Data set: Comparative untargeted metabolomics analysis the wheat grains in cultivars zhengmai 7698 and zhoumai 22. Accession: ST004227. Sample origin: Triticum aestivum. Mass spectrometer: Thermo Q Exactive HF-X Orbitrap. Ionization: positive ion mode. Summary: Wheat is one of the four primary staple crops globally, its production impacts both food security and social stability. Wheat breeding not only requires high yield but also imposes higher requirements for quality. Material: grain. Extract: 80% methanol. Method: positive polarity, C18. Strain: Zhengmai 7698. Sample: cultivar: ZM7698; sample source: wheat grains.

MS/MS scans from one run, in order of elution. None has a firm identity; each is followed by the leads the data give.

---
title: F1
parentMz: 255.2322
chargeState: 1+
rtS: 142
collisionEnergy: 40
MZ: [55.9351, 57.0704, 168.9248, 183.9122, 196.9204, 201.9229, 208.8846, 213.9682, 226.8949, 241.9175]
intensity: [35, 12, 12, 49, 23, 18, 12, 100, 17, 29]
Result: Best ion formula, uncertain: C16H31O2+. This spectrum alone may not be enough to confirm it. Some main peaks are unassigned, so the spectrum may be mixed. The spectrum may be mixed.

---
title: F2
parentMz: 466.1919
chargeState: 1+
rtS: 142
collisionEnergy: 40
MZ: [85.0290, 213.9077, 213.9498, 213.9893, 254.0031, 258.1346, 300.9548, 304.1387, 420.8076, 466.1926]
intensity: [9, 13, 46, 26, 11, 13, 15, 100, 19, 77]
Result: Mass differences fit C6H10O5 to 304.1387. Fragments with one fitting formula: 85.0290 C4H5O2+.

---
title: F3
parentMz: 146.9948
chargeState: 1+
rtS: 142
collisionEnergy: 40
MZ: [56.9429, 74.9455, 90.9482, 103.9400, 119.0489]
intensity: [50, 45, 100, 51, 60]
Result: Reads as inorganic or metal-containing ion. Estimated probability 0.65. The spectrum may be mixed.

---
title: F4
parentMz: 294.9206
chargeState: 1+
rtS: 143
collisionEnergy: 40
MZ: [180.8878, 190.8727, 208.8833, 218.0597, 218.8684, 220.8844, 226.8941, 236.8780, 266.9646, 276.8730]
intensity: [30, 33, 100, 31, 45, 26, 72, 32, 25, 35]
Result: Reads as inorganic or metal-containing ion. Estimated probability 0.80. The spectrum may be mixed.

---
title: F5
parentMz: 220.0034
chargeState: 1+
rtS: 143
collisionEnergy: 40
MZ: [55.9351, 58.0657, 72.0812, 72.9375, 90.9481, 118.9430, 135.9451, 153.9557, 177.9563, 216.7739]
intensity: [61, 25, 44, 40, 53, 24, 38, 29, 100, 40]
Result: Reads as inorganic or metal-containing ion. Estimated probability 0.80. The spectrum may be mixed.

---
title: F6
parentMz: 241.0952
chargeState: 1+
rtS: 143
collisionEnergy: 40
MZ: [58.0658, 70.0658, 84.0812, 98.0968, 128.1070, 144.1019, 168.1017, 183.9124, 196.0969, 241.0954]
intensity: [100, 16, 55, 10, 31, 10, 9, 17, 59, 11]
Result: Fragments with one fitting formula: 98.0968 C6H12N+, 84.0812 C5H10N+, 70.0658 C4H8N+, 58.0658 C3H8N+. Possible markers: 84.0812 (lysine or pipecolate immonium), 70.0658 (proline immonium). Ranked ion formulas (unconfirmed): C12H14N2NaO2+ (82% of fragment height). The spectrum may be mixed.

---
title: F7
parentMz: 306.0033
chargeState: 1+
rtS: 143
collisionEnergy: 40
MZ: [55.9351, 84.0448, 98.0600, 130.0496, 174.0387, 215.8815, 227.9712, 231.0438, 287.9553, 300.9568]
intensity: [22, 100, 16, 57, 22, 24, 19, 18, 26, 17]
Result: Reads as inorganic or metal-containing ion. This scan alone may not settle the call. Estimated probability 0.78. The spectrum may be mixed.

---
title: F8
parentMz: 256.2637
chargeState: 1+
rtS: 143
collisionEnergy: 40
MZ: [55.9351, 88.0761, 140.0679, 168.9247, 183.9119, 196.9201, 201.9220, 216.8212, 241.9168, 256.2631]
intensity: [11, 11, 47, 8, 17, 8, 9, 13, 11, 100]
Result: Likely formula C16H33NO ([M+H]+, ion C16H34NO+). The spectrum may be mixed.
